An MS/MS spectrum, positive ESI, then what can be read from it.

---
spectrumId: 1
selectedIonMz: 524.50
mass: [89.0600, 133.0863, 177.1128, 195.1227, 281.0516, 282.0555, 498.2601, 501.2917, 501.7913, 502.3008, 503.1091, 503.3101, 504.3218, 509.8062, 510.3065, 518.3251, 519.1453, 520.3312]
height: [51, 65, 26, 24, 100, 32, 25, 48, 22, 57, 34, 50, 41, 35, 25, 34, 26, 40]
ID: Reads as siloxane background ion. This scan alone may not settle the call. (p = 0.93). Retention time: 526 s.

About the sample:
Organism or sample type: Homo sapiens
Instrument: TripleTOF 5600+
Run details: method: SWATH positive mode; material: serum; clinical group: NASH with hepatocellular carcinoma
Study: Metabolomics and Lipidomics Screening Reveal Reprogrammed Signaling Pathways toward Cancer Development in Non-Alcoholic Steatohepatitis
Tags: NASH, HCC, Cancer, Metabolomics
